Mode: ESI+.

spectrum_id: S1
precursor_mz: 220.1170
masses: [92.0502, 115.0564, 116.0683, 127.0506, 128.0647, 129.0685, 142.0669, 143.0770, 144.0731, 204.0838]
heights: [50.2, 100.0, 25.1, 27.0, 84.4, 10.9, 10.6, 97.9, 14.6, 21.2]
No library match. No confident formula. Small ions: 92.0502 C6H6N+. Eluted at 360 s.

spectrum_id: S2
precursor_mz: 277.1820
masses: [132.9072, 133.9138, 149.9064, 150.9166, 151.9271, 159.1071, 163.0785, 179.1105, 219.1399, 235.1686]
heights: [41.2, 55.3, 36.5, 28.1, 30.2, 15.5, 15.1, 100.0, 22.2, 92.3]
Ion C17H25O3+, likely [M+H]+ of C17H24O3; structure open. Much of the strong signal is not assigned to this ion. Eluted at 364 s.

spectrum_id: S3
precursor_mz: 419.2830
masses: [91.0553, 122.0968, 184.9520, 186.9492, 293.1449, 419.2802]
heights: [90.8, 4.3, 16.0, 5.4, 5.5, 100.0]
Best ion formula, uncertain: C25H39O5+. This scan alone may not settle the call. Confidence 0.82. Eluted at 412 s.
Peaks:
- 91.0553: C7H7+
- 419.2802: precursor

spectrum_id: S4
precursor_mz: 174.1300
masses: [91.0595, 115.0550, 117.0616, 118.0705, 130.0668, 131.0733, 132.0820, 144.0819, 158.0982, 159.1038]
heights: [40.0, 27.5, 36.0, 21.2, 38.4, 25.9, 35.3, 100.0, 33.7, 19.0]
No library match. No confident formula. Losses from the precursor: C3H6 to 132.0820, C3H9N to 115.0550. Small ions: 158.0982 C11H12N+, 144.0819 C10H10N+, 132.0820 C9H10N+, 115.0550 C9H7+. Eluted at 424 s.

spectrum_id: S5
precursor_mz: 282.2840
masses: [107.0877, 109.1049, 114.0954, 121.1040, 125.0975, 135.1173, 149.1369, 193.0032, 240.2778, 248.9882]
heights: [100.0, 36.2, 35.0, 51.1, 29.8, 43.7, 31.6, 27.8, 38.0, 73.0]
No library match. No confident formula. Eluted at 563 s.

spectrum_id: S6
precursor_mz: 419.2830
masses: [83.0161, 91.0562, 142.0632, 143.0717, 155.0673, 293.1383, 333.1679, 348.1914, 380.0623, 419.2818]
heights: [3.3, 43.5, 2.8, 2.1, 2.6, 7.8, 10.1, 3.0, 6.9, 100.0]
Best ion formula, uncertain: C25H39O5+. This scan alone may not settle the call. Eluted at 414 s.

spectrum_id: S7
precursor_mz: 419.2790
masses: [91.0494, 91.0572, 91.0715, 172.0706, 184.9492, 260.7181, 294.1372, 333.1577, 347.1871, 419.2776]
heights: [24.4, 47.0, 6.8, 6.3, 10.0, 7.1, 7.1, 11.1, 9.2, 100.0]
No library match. No confident formula. Eluted at 411 s.

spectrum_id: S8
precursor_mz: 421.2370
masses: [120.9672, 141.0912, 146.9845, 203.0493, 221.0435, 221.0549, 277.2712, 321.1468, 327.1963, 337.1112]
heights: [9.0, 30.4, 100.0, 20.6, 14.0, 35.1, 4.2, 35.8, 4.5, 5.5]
Likely Tri(butoxyethyl)phosphate, CCCCOCCOP(=O)(OCCOCCCC)OCCOCCCC (C18H39O7P, [M+Na]+). This scan alone may not settle the call. Confidence 0.84. Eluted at 354 s.
Ranked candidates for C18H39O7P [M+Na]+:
- Tri(butoxyethyl)phosphate, CCCCOCCOP(=O)(OCCOCCCC)OCCOCCCC 84%
- not listed 16%
Peaks:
- 141.0912: C8H13O2+
- 146.9845: C4H4O4P+
- 321.1468: C12H27NaO6P+
- 327.1963: C14H32O6P+ (piece *CCOP(=O)(OCCOCCCC)OCCOCCCC)

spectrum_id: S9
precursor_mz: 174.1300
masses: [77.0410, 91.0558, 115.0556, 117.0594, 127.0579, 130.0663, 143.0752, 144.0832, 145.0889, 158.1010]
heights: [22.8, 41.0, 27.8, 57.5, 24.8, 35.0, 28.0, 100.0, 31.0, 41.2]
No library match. No confident formula. Losses from the precursor: C3H9N to 115.0556. Small ions: 130.0663 C9H8N+, 115.0556 C9H7+. Commonly read as 130.0663 (indole methylene), though other structures fit. Eluted at 437 s.

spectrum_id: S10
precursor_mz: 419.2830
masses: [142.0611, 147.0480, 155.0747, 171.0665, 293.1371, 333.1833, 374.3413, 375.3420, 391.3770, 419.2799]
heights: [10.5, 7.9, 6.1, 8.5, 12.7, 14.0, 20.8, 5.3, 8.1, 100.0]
Best ion formula, uncertain: C25H39O5+. This scan alone may not settle the call. Eluted at 421 s.

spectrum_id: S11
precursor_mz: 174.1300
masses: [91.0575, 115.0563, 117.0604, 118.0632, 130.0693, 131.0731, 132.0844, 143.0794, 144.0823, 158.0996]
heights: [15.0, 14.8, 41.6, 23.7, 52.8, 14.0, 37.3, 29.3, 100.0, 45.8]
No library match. No confident formula. Losses from the precursor: C3H9N to 115.0563. Small ions: 144.0823 C10H10N+. Eluted at 423 s.

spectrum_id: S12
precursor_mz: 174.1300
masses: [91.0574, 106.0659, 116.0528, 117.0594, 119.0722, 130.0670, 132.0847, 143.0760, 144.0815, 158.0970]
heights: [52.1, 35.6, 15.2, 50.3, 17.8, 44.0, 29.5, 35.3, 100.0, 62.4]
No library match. No confident formula. Losses from the precursor: C5H8 to 106.0659. Small ions: 158.0970 C11H12N+, 144.0815 C10H10N+, 106.0659 C7H8N+. Eluted at 550 s.

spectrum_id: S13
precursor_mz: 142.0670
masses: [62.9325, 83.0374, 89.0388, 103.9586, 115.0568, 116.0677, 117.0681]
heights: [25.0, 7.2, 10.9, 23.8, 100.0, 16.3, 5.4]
Best ion formula, uncertain: C10H8N+. The call may need more than this one scan. Much of the strong signal is not assigned to this ion. Eluted at 347 s.

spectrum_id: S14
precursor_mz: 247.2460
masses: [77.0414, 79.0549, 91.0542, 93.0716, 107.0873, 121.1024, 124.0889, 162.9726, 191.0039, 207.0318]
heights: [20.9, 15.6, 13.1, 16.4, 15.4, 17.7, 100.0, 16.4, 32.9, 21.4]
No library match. No confident formula. Eluted at 564 s.

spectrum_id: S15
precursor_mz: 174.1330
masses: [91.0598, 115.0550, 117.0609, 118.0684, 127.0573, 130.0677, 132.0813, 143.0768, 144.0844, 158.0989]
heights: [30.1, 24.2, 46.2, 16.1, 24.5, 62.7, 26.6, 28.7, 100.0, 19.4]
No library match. No confident formula. Eluted at 436 s.

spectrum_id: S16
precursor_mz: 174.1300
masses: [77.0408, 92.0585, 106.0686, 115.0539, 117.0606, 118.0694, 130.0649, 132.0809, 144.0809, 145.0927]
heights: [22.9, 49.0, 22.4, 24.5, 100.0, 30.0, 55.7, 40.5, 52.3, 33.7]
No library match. No confident formula. Eluted at 551 s.

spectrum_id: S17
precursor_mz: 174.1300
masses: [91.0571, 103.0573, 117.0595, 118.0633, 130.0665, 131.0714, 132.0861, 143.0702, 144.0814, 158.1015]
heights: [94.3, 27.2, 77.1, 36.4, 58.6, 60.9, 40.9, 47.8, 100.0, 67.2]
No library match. No confident formula. Small ions: 144.0814 C10H10N+, 130.0665 C9H8N+. Commonly read as 130.0665 (indole methylene), though other structures fit. Eluted at 548 s.

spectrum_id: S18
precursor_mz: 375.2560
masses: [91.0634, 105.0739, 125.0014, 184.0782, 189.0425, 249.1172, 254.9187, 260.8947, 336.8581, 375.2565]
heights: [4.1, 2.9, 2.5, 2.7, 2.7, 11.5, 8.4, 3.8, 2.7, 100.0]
Best ion formula, uncertain: C23H35O4+. This scan alone may not settle the call. Eluted at 417 s.

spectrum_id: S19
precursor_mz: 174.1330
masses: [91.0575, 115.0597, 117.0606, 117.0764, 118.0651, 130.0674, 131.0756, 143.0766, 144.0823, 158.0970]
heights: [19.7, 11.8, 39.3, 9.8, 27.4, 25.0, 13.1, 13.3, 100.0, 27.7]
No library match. No confident formula. Losses from the precursor: C3H9N to 115.0597. Eluted at 425 s.

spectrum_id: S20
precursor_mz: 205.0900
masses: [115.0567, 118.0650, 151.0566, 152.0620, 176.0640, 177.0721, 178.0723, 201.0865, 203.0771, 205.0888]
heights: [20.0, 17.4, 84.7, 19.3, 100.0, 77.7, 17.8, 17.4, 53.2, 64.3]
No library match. No confident formula. Losses from the precursor: 3 H2O to 151.0566. Eluted at 350 s.

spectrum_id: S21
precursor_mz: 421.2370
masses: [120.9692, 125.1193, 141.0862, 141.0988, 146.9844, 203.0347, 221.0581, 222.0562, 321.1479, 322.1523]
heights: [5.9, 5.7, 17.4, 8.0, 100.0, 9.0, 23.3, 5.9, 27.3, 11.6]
Tentatively Tri(butoxyethyl)phosphate, CCCCOCCOP(=O)(OCCOCCCC)OCCOCCCC (C18H39O7P, [M+Na]+). Likely class: Organic phosphoric acids and derivatives. Confidence 0.61. Eluted at 351 s.
Ranked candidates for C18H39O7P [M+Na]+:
- Tri(butoxyethyl)phosphate, CCCCOCCOP(=O)(OCCOCCCC)OCCOCCCC 66%
- not listed 34%
Peaks:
- 120.9692: C2H2O4P+
- 146.9844: C4H4O4P+

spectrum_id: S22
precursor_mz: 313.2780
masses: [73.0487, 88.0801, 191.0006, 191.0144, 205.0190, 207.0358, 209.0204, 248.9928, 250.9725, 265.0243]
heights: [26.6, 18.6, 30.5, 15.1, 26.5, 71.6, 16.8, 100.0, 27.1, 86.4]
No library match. No confident formula. Eluted at 563 s.

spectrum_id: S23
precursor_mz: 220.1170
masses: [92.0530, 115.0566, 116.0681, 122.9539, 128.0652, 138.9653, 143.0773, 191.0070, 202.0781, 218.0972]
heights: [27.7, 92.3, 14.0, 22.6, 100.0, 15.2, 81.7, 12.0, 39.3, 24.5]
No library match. No confident formula. Eluted at 361 s.

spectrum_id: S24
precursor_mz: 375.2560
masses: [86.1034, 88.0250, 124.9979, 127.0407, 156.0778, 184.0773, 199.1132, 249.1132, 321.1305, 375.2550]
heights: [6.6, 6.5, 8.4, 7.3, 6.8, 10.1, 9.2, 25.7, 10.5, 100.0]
Best ion formula, uncertain: C23H35O4+. Eluted at 416 s.

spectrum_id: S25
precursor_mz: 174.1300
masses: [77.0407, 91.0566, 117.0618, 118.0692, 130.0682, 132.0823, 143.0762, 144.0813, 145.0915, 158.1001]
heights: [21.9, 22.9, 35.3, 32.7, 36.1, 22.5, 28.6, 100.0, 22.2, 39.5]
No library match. No confident formula. Losses from the precursor: C3H6 to 132.0823. Small ions: 144.0813 C10H10N+, 132.0823 C9H10N+. Eluted at 439 s.

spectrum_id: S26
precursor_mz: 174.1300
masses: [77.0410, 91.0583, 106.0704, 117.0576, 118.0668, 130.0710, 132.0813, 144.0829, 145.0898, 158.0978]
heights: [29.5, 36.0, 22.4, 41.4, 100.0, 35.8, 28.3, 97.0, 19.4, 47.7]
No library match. No confident formula. Losses from the precursor: C4H8 to 118.0668. Small ions: 158.0978 C11H12N+, 132.0813 C9H10N+. Eluted at 549 s.

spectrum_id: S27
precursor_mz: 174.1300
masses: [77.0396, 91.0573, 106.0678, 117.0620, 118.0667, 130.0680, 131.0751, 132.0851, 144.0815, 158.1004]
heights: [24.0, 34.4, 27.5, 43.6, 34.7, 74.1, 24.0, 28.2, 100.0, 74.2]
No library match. No confident formula. Losses from the precursor: C4H8 to 118.0667, C5H8 to 106.0678. Small ions: 144.0815 C10H10N+, 118.0667 C8H8N+, 77.0396 C6H5+. Eluted at 438 s.

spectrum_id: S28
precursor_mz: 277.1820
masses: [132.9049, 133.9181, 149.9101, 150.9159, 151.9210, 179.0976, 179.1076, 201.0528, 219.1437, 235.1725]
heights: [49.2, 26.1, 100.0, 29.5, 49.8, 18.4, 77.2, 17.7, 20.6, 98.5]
Ion C17H25O3+, likely [M+H]+ of C17H24O3; structure open. Much of the strong signal is not assigned to this ion. Eluted at 364 s.

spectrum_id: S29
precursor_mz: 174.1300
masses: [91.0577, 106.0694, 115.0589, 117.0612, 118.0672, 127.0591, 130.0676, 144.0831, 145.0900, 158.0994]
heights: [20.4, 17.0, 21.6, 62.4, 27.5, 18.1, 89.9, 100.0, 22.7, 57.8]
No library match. No confident formula. Eluted at 550 s.

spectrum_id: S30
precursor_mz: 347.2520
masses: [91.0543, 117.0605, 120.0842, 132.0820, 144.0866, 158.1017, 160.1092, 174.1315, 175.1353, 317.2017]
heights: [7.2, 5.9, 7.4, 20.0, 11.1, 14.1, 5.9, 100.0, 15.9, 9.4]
The ion at 174.1315 would be the monomer if this is a proton-bound dimer. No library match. No confident formula. Small ions: 132.0820 C9H10N+, 91.0543 C7H7+. Eluted at 440 s.

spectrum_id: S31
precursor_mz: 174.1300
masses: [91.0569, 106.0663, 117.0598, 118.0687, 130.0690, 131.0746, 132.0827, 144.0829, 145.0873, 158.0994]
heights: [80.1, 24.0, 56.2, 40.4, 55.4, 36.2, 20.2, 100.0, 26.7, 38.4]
Best ion formula, uncertain: C12H16N+. This scan alone may not settle the call. Much of the strong signal is not assigned to this ion. Eluted at 347 s.

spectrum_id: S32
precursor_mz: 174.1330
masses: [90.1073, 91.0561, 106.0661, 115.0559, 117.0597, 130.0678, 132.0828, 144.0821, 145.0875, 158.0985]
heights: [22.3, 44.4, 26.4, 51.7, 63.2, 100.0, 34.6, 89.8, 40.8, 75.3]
Best ion formula, uncertain: C9H20NS+. The call may need more than this one scan. Much of the strong signal is not assigned to this ion. Eluted at 440 s.

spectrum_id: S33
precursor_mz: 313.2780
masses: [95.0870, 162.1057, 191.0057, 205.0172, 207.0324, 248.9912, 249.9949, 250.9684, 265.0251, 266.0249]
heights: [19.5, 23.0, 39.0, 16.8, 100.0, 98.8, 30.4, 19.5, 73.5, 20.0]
Best ion formula, uncertain: C19H37O3+. The call may need more than this one scan. Much of the strong signal is not assigned to this ion. Eluted at 562 s.

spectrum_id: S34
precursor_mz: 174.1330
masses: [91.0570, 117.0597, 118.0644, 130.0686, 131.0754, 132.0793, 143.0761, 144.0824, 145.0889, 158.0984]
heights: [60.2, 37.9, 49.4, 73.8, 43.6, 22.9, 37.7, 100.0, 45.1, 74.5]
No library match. No confident formula. Eluted at 425 s.

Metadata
Acquired on: Xevo G2 Q-Tof
Preparation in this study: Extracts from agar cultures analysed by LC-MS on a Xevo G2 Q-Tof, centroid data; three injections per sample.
Medium: LB
Run type: medium control
Title: Cocultivos B. velezensis contra patogenos B. glumae, G. graminis y R. solani
